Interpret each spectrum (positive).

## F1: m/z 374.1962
83.050/0.044 C5H7O+
95.086/0.043 C7H11+
139.111/0.098 C9H15O+
149.096/0.102 C10H13O+
151.111/0.038
167.107/0.246 C10H15O2+
296.138/0.073
329.138/1.000 C19H21O5+
357.207/0.058
357.244/0.038
Annotation?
Tentative composition C21H28NO5+. Confidence 0.60. Retention 4.5 min.

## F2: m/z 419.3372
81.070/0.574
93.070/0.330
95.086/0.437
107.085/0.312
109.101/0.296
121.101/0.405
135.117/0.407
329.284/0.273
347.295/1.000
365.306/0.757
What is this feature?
Mass differences fit 3 H2O to 365.306. Tentative formulas, best first: C23H47O6+ (100% of fragment height). Top candidate: [M+H]+ of C23H46O6. Assuming C23H47O6+: peaks explained: 365.306 C23H41O3+, 347.295 C23H39O2+, 329.284 C23H37O+, 135.117 C10H15+, 121.101 C9H13+, 109.101 C8H13+, 107.085 C8H11+, 95.086 C7H11+, 93.070 C7H9+, 81.070 C6H9+. Retention 4.5 min.

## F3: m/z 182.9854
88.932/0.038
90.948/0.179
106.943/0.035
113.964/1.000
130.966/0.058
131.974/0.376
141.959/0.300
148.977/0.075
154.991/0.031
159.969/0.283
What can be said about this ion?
Reads as inorganic or metal-containing ion. Confidence 0.80. Retention 4.6 min.

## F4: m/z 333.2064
95.085/0.059 C7H11+
98.984/1.000
100.989/0.084
176.989/0.151
241.195/0.090 C18H25+
255.138/0.240 C17H19O2+
269.190/0.119 C19H25O+
297.184/0.138 C20H25O2+
315.196/0.682 C20H27O3+
333.206/0.732 C20H29O4+ precursor
What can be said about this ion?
Ion formula C20H29O4+; adduct and structure open. Confidence 1.00. Retention 4.6 min.

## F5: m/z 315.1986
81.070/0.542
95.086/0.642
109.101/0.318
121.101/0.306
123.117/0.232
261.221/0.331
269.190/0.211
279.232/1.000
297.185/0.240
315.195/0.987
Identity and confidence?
By mass alone: 123.117 C9H15+, 121.101 C9H13+, 109.101 C8H13+, 95.086 C7H11+, 81.070 C6H9+. Retention 4.6 min.

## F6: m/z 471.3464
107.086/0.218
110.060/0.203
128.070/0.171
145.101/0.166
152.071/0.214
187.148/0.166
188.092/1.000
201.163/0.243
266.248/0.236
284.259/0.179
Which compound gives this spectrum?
Tentative composition C30H47O4+. This spectrum alone may not be enough to confirm it. Retention 4.6 min.

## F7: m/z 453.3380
95.086/0.690 C7H11+
107.086/0.700 C8H11+
119.086/0.632 C9H11+
145.101/0.667 C11H13+
159.117/0.637 C12H15+
187.148/0.888 C14H19+
189.164/0.860 C14H21+
201.164/1.000 C15H21+
205.159/0.667 C14H21O+
407.331/0.654 C29H43O+
What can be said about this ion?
Tentative composition C30H45O3+. A better scan would help confirm this. Confidence 0.57. Retention 4.6 min.

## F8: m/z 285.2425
81.070/0.834 C6H9+
83.086/0.687 C6H11+
95.086/1.000 C7H11+
97.101/0.835 C7H13+
109.101/0.583 C8H13+
121.101/0.738 C9H13+
135.117/0.754 C10H15+
147.117/0.446 C11H15+
217.195/0.886 C16H25+
235.206/0.676 C16H27O+
Annotation?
Ion formula C17H33O3+; adduct and structure open. Confidence 1.00. Retention 4.7 min.

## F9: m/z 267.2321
81.070/0.463 C6H9+
83.086/0.441 C6H11+
95.086/0.885 C7H11+
97.101/0.645 C7H13+
107.085/0.311 C8H11+
109.101/0.577 C8H13+
121.101/0.642 C9H13+
135.117/0.658 C10H15+
217.195/1.000 C16H25+
235.206/0.634 C16H27O+
Best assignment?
Ion formula C17H31O2+; adduct and structure open. Confidence 1.00. Retention 4.7 min.

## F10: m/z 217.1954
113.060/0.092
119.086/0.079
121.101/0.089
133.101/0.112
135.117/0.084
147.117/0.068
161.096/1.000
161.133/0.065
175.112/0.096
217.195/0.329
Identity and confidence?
Ion formula C16H25+; adduct and structure open. A better scan would help confirm this. Much of the strong signal is not assigned to this ion. Retention 4.7 min.

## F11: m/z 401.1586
107.086/0.117 C8H11+
109.101/0.099 C8H13+
121.101/0.109 C9H13+
131.050/0.268 C9H7O+
135.044/0.120 C8H7O2+ methylenedioxybenzyl or methoxybenzoyl
159.118/0.103 C12H15+
161.060/0.193 C10H9O2+
181.086/1.000 C10H13O3+
383.149/0.121 C22H23O6+
383.222/0.186
What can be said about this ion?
[M+H]+ of C22H24O7, probably Yatein, COc1cc(CC2C(=O)OCC2Cc2ccc3c(c2)OCO3)cc(OC)c1OC. Confidence 0.76. Retention 4.7 min.
Structure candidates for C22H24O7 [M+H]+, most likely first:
  Yatein, COc1cc(CC2C(=O)OCC2Cc2ccc3c(c2)OCO3)cc(OC)c1OC (76%)
  none of these (24%)

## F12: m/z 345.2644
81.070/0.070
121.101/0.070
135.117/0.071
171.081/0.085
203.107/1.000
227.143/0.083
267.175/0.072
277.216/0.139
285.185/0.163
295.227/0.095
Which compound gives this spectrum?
Tentative composition C19H37O5+. This spectrum alone may not be enough to confirm it. Much of the strong signal is not assigned to this ion. Retention 4.7 min.

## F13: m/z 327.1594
98.984/0.428
159.081/0.362 C11H11O+
205.050/0.365 C11H9O4+
239.107/0.281 C16H15O2+
267.175/0.108
281.153/0.683 C19H21O2+
283.169/0.106 C19H23O2+
299.164/1.000 C19H23O3+
309.186/0.106
327.158/0.572 C20H23O4+ precursor
Annotation?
Tentative composition C20H23O4+. Confidence 0.77. Retention 4.7 min.

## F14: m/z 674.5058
99.080/0.042 C6H11O+
101.096/0.040
115.075/0.132 C6H11O2+
117.091/1.000 C6H13O2+
175.133/0.410 C9H19O3+
233.175/0.137 C12H25O4+
291.217/0.032
447.346/0.042
What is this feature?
[M+NH4]+ of C33H68O12, probably PPG (11), CC(O)COC(C)COC(C)COC(C)COC(C)COC(C)COC(C)COC(C)COC(C)COC(C)COC(C)CO. Confidence 0.71. Retention 4.7 min.
Structure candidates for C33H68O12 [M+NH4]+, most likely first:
  PPG (11), CC(O)COC(C)COC(C)COC(C)COC(C)COC(C)COC(C)COC(C)COC(C)COC(C)COC(C)CO (71%)
  none of these (29%)

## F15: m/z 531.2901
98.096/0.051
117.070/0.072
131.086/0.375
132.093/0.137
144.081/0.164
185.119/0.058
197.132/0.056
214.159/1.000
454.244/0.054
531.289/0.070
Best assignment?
By mass alone: 144.081 C10H10N+, 131.086 C10H11+, 117.070 C9H9+, 98.096 C6H12N+. Tentative formulas, best first: C25H43N2O10+ (100% of fragment height). Retention 4.7 min.

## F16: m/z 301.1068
109.101/0.146
205.086/0.241 C12H13O3+
231.102/0.240 C14H15O3+
241.087/0.146 C15H13O3+
255.175/0.106
269.081/0.160 C16H13O4+
271.060/0.124 C15H11O5+
283.170/0.146
286.084/0.304 C16H14O5+•
301.107/1.000 C17H17O5+ precursor
Which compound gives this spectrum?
Likely formula C17H16O5 ([M+H]+, ion C17H17O5+). Confidence 0.82. Retention 4.8 min.

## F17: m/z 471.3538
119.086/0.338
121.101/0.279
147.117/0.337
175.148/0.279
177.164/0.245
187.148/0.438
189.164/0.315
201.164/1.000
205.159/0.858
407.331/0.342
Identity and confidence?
By mass alone: 147.117 C11H15+, 121.101 C9H13+, 119.086 C9H11+. Tentative formulas, best first: C24H47N4O5+ (95% of fragment height). Retention 4.8 min.

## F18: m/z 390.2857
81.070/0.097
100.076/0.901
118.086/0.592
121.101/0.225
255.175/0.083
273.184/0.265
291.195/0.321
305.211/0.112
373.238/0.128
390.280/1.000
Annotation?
Tentative formulas, best first: C20H40NO6+ (81% of fragment height). Assuming C20H40NO6+: fragments: 305.211 C19H29O3+, 291.195 C18H27O3+, 273.184 C18H25O2+, 121.101 C9H13+, 81.070 C6H9+. Retention 4.8 min.

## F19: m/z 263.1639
81.070/0.101 C6H9+
109.101/0.092 C8H13+
121.101/0.098 C9H13+
135.117/0.125 C10H15+
177.164/0.121 C13H21+
178.006/0.212
183.102/0.189 C10H15O3+
207.102/0.129 C12H15O3+
221.117/0.101 C13H17O3+
263.165/1.000 C16H23O3+ precursor
Identity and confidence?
Likely formula C16H22O3 ([M+H]+, ion C16H23O3+). Confidence 0.89. Retention 4.8 min.

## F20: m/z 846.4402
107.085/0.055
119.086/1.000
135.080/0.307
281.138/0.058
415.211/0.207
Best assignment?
By mass alone: 119.086 C9H11+, 107.085 C8H11+. Retention 4.8 min.

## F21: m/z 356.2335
186.066/0.168 C10H8N3O+
324.207/0.190 C20H26N3O+
342.218/1.000 C20H28N3O2+
356.233/0.189 C21H30N3O2+ precursor
Best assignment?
Likely formula C21H29N3O2 ([M+H]+, ion C21H30N3O2+). Confidence 0.89. Retention 4.8 min.

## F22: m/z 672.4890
97.065/0.174 C6H9O+
99.080/0.030
115.075/0.776 C6H11O2+
117.091/1.000 C6H13O2+
175.133/0.379 C9H19O3+
233.175/0.137 C12H25O4+
447.348/0.033
What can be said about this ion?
Likely formula C33H66O12 ([M+NH4]+, ion C33H70NO12+). Confidence 0.85. Retention 4.8 min.
Structure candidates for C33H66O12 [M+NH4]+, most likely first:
  CC(O)COC(C)COC(C)COC(C)COC(C)COC(C)COC(C)COC(C)COC(C)COC(C)COCC1CO1 (in silico) (13%)
  none of these (87%)

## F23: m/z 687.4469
86.097/0.184 C5H12N+
103.076/0.081 C5H11O2+
131.070/1.000 C6H11O3+
132.074/0.176
136.076/0.063 C8H10NO+
189.111/0.047
235.108/0.057 C12H15N2O3+
298.213/0.054 C15H28N3O3+
303.169/0.054 C17H23N2O3+
348.192/0.085 C18H26N3O4+
What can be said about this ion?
Tentative composition C36H59N6O7+. A better scan would help confirm this. Confidence 0.63. Retention 4.9 min.
Structure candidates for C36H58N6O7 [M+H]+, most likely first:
  Nocardiamide A, CCC(C)C1NC(=O)C(CC(C)C)NC(=O)C(C(C)C)NC(=O)C(C(C)C)NC(=O)C(C(C)C)NC(=O)C(Cc2ccc(O)cc2)NC1=O (12%)
  none of these (88%)

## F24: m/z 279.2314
81.070/0.532 C6H9+
93.070/0.169 C7H9+
95.086/0.567 C7H11+
109.101/0.292 C8H13+
121.101/0.318 C9H13+
123.117/0.211 C9H15+
147.117/0.170 C11H15+
261.221/0.182 C18H29O+
262.081/1.000
279.229/0.343 C18H31O2+ precursor
What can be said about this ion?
Ion formula C18H31O2+; adduct and structure open. Confidence 1.00. Retention 4.9 min.

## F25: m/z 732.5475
97.065/0.035
99.081/0.053 C6H11O+
101.096/0.054 C6H13O+
115.075/0.150 C6H11O2+
117.091/1.000 C6H13O2+
175.133/0.403 C9H19O3+
233.175/0.149 C12H25O4+
447.349/0.037
What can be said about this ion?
[M+NH4]+ of C36H74O13, probably PPG (12), CC(O)COC(C)COC(C)COC(C)COC(C)COC(C)COC(C)COC(C)COC(C)COC(C)COC(C)COC(C)CO. Confidence 0.89. Retention 4.9 min.
Structure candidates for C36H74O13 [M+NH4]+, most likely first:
  PPG (12), CC(O)COC(C)COC(C)COC(C)COC(C)COC(C)COC(C)COC(C)COC(C)COC(C)COC(C)COC(C)CO (89%)
  none of these (11%)

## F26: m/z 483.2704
81.070/0.106 C6H9+
83.086/0.079 C6H11+
95.086/0.130 C7H11+
98.984/0.083 H4O4P+
104.107/0.113
109.101/0.067 C8H13+
121.101/0.079 C9H13+
155.011/0.132 C3H8O5P+
184.073/0.167 C9H12O4+•
311.258/1.000 C19H35O3+
What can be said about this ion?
Likely formula C22H43O9P ([M+H]+, ion C22H44O9P+). Likely class: Glycerophospholipids. Confidence 0.96. Retention 4.9 min.

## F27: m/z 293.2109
81.070/0.566 C6H9+
95.086/0.703 C7H11+
109.101/0.423 C8H13+
121.101/0.312 C9H13+
123.117/0.315 C9H15+
130.065/0.527
151.112/0.397 C10H15O+
172.112/0.720
275.201/0.426 C18H27O2+
293.211/1.000 C18H29O3+ precursor
Best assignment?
Ion formula C18H29O3+; adduct and structure open. Confidence 0.99. Retention 4.9 min.

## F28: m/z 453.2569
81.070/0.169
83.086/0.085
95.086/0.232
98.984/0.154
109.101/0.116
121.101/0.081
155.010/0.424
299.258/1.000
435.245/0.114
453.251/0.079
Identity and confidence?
Mass differences fit H2O to 435.245. By mass alone: 121.101 C9H13+, 109.101 C8H13+, 95.086 C7H11+, 83.086 C6H11+, 81.070 C6H9+. Retention 4.9 min.

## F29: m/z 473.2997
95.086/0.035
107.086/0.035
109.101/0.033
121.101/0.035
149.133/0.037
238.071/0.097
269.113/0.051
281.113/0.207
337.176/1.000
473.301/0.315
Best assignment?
Tentative formulas, best first: C27H41N2O5+ (93% of fragment height). Retention 5.0 min.

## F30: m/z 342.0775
81.070/0.080 C6H9+
107.086/0.071 C8H11+
158.976/0.960 C7H5Cl2+
186.222/0.126
186.971/0.124 C8H5Cl2O+
204.982/0.137 C8H7Cl2O2+
275.163/0.118
296.203/0.064
324.202/0.075
342.078/1.000 C15H18Cl2N3O2+ precursor
What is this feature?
[M+H]+ of C15H17Cl2N3O2, probably Propiconazole, CCCC1COC(Cn2cncn2)(c2ccc(Cl)cc2Cl)O1. Likely class: Benzene and substituted derivatives. Confidence 0.87. Retention 5.0 min.
Structure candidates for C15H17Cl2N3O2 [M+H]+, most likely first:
  Propiconazole, CCCC1COC(Cn2cncn2)(c2ccc(Cl)cc2Cl)O1 (87%)
  none of these (13%)

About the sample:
The study covers: Pseudomonas, Bacillus, Melon
MS platform: Q Exactive
Sample: treatment: uninoculated control; material: soil
Title: bacterized plants
Repository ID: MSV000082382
